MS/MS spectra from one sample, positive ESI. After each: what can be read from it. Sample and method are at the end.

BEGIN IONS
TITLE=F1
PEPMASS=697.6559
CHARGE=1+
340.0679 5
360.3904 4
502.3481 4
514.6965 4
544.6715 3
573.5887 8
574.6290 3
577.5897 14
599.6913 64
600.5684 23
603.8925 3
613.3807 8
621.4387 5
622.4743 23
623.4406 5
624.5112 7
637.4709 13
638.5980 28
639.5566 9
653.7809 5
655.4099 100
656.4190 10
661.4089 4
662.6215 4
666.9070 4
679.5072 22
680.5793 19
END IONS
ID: Ion formula C44H86N2NaO2+; adduct and structure open. This ion alone may not settle the call. Much of the strong signal is not assigned to this ion. It comes off at 2251 s.

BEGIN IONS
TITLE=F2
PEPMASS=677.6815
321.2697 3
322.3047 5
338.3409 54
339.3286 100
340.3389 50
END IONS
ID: Tentative composition C44H87N2O2+. What was isolated is the M+2 isotope of that ion. It comes off at 2257 s.

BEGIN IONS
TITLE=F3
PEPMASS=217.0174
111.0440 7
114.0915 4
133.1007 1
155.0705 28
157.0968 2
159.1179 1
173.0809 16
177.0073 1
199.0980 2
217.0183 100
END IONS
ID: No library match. No formula scored well. By mass alone: 111.0440 C6H7O2+. It comes off at 2270 s.

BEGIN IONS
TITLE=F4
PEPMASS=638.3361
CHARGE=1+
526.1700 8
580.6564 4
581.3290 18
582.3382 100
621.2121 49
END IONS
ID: Tentative composition C33H54NO7P2+. This ion alone may not settle the call. Much of the strong signal is not assigned to this ion. It comes off at 2274 s.

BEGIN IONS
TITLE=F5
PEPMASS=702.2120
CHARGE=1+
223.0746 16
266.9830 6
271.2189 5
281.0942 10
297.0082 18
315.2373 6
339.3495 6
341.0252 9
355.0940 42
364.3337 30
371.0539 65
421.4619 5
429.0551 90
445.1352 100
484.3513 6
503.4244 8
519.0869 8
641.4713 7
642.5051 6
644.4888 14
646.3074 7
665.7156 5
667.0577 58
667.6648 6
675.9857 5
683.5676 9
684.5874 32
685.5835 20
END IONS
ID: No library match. Tentative formulas, best first: C32H36N3O15+ (score 0.09, explains 54%). It comes off at 2277 s.

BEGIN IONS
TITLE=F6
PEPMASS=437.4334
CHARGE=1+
95.0854 47 C7H11+
97.1011 61 C7H13+
107.0855 6 C8H11+
109.1012 100 C8H13+
111.1169 56 C8H15+
121.1013 9 C9H13+
123.1170 66 C9H15+
125.1327 20 C9H17+
127.1119 10 C8H15O+
135.1172 8 C10H15+
137.1327 44 C10H17+
149.1327 16 C11H17+
151.1484 51 C11H19+
163.1488 6 C12H19+
165.1640 13 C12H21+
177.1644 6 C13H21+
179.1796 7 C13H23+
191.1798 12 C14H23+
193.1956 7 C14H25+
207.2113 3
END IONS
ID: Likely formula C29H56O2 ([M+H]+, ion C29H57O2+). Estimated probability 0.86. It comes off at 2278 s.

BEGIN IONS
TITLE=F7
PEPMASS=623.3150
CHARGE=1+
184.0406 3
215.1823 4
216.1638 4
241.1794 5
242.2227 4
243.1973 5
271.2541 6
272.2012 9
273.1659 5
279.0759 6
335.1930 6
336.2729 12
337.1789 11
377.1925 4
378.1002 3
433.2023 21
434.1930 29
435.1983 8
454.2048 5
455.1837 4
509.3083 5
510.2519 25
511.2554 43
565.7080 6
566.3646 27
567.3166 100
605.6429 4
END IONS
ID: Tentative composition C33H51O7P2+. What was isolated is the M+2 isotope of that ion. It comes off at 2281 s.

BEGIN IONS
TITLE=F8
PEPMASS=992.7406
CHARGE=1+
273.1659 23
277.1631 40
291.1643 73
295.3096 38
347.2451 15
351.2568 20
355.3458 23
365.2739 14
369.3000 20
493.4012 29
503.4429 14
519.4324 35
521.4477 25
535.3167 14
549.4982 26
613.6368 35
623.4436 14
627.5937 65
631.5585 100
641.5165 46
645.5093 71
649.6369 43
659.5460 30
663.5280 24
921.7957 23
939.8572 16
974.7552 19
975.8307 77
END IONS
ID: Tentative composition C57H102NO12+. A better scan would help confirm this. It comes off at 2290 s.

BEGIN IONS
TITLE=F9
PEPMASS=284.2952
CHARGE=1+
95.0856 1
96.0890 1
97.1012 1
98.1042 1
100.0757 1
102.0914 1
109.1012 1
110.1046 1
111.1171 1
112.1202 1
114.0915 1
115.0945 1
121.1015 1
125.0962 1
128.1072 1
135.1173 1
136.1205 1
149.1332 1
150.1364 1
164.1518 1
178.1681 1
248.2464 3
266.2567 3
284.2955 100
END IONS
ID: Tentative composition C18H38NO+. It comes off at 2294 s.

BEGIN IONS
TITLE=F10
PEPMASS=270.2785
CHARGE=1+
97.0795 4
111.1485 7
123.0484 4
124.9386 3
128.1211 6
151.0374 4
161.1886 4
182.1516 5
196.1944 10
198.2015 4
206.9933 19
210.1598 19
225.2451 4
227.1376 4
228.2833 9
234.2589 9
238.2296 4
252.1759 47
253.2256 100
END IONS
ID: Tentative composition C17H36NO+. Much of the strong signal is not assigned to this ion. It comes off at 2296 s.

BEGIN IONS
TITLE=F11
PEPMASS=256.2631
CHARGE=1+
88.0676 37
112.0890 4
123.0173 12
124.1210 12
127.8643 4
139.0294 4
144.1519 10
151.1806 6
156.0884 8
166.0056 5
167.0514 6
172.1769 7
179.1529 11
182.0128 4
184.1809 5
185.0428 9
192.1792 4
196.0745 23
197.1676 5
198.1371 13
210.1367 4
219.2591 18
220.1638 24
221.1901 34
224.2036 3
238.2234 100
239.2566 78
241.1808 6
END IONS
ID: Tentative composition C16H34NO+. A better scan would help confirm this. Much of the strong signal is not assigned to this ion. It comes off at 2302 s.

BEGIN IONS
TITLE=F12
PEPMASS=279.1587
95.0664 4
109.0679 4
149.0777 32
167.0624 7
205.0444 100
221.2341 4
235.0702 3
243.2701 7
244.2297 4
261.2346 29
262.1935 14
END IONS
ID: Ion formula C16H23O4+; adduct and structure open. A better scan would help confirm this. Much of the strong signal is not assigned to this ion. It comes off at 2305 s.

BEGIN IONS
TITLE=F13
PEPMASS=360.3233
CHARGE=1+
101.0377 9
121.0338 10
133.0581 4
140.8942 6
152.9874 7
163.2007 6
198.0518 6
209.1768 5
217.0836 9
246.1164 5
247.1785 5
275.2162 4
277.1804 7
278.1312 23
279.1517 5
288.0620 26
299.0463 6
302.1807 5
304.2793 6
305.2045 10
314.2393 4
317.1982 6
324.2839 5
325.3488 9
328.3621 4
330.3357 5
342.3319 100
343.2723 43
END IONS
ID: Tentative composition C22H43NNaO+. This ion alone may not settle the call. Much of the strong signal is not assigned to this ion. It comes off at 2306 s.

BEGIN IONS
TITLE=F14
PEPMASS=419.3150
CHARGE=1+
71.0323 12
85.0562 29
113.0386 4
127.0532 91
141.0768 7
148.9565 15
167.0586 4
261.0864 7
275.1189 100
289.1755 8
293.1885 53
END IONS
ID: Tentative composition C26H43O4+. A better scan would help confirm this. Much of the strong signal is not assigned to this ion. It comes off at 2309 s.

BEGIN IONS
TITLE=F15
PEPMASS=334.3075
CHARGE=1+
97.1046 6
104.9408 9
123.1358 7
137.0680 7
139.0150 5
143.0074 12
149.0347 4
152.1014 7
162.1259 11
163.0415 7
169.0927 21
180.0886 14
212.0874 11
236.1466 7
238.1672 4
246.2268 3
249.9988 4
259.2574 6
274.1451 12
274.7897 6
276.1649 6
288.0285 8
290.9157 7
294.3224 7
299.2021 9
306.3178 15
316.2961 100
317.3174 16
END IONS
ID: Tentative composition C20H41NNaO+. This ion alone may not settle the call. It comes off at 2312 s.

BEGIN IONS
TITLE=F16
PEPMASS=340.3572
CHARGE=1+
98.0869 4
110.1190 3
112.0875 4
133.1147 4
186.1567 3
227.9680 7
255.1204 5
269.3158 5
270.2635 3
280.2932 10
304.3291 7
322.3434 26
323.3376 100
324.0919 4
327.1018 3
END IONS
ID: Tentative composition C22H46NO+. Much of the strong signal is not assigned to this ion. It comes off at 2313 s.

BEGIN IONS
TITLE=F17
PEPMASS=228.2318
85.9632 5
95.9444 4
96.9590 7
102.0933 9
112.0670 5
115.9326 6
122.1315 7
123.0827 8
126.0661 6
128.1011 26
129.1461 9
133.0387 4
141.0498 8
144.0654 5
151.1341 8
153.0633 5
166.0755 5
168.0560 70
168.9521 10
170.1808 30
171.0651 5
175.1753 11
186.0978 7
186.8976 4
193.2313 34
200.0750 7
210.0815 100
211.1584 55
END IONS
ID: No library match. No formula scored well. It comes off at 2319 s.

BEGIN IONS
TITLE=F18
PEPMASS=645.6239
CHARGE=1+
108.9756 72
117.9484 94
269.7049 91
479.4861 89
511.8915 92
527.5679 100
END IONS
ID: Reads as inorganic or metal-containing ion. Estimated probability 0.65. It comes off at 2319 s.

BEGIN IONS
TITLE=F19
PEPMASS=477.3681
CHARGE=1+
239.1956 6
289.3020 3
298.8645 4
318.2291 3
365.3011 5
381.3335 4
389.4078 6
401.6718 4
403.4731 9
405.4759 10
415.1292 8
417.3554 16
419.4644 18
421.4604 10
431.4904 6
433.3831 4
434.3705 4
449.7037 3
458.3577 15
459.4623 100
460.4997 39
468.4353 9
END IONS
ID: Tentative composition C28H49N2O4+. A better scan would help confirm this. Much of the strong signal is not assigned to this ion. It comes off at 2330 s.

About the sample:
Sample origin: Homo sapiens
Mass spectrometer: LTQ Orbitrap Velos
Treatment: MERS-CoV delta35 mutant infection
Time: 24 hours
Method: lipidomics, positive mode
Material: Calu-3 2B4 cells
Data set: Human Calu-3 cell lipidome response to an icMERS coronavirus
